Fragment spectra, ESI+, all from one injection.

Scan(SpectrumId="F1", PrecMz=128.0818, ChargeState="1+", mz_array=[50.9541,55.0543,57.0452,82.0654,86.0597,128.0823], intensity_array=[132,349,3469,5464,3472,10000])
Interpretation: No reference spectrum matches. No confident formula. Fragments with one fitting formula: 86.0597 C4H8NO+, 82.0654 C5H8N+, 57.0452 C2H5N2+. RT = 502 s

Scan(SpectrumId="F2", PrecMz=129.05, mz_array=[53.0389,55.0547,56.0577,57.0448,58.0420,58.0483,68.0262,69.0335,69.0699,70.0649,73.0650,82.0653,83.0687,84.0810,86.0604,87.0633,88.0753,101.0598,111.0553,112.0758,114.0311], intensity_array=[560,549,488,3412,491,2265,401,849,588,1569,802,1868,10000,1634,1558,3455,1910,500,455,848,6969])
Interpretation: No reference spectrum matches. No confident formula. Fragments with one fitting formula: 82.0653 C5H8N+, 69.0699 C5H9+, 57.0448 C2H5N2+. RT = 502 s

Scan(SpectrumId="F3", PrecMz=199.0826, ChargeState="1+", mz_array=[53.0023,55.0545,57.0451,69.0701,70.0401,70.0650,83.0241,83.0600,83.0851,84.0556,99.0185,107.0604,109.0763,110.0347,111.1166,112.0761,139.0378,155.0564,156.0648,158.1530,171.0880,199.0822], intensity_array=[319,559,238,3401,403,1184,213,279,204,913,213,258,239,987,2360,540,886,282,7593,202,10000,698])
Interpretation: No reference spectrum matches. No confident formula. Fragments with one fitting formula: 171.0880 C6H11N4O2+, 70.0650 C4H8N+, 69.0701 C5H9+. RT = 500 s

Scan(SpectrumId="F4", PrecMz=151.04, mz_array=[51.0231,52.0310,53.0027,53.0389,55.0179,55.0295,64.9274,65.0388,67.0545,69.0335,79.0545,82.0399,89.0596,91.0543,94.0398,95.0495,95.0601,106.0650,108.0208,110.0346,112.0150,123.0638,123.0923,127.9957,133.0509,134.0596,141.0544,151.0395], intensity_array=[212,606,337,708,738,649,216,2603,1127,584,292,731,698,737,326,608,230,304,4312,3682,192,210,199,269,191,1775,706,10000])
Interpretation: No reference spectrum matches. No confident formula. Fragments with one fitting formula: 91.0543 C7H7+, 65.0388 C5H5+, 55.0179 C3H3O+. RT = 500 s

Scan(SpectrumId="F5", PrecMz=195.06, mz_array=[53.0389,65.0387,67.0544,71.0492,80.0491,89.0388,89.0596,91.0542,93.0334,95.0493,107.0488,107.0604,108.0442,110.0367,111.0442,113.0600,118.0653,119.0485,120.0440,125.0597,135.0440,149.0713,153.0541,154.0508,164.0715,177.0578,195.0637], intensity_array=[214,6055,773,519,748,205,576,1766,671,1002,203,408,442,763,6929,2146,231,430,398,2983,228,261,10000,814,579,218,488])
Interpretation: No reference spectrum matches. No confident formula. Fragments with one fitting formula: 95.0493 C6H7O+, 91.0542 C7H7+, 65.0387 C5H5+. RT = 502 s

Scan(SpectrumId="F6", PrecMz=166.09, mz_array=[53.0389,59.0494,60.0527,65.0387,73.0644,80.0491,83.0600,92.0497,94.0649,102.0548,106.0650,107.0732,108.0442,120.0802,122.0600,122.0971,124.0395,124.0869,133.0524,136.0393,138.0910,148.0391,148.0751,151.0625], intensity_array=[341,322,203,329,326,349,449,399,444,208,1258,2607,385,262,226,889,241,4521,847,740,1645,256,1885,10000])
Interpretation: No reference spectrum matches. No confident formula. RT = 502 s

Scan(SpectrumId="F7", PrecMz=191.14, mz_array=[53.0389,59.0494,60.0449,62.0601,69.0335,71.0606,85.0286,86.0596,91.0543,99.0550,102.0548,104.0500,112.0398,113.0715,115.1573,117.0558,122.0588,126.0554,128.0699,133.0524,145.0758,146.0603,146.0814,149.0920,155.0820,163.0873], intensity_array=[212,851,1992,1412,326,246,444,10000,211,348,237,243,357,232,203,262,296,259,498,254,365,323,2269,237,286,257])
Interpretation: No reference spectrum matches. No confident formula. Fragments with one fitting formula: 146.0814 C6H12NO3+, 86.0596 C4H8NO+, 62.0601 C2H8NO+. RT = 500 s

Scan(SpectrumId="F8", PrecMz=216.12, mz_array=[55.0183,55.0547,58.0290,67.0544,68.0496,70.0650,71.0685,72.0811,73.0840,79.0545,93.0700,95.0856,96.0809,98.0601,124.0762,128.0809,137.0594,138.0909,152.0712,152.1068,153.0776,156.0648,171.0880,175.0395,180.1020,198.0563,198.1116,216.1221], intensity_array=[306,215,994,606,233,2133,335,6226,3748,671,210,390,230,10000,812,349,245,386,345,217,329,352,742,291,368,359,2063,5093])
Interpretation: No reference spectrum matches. No confident formula. Fragments with one fitting formula: 171.0880 C6H11N4O2+, 72.0811 C4H10N+. RT = 500 s

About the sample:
Species: Homo sapiens
Instrument: Q Exactive
Clinical group: resistant hypertension patients
Smoking: Smoker
Method: pHILIC, Q Exactive, positive mode MS/MS
Material: urine
Extract: chloroform/methanol/water (1:3:1)
Dataset: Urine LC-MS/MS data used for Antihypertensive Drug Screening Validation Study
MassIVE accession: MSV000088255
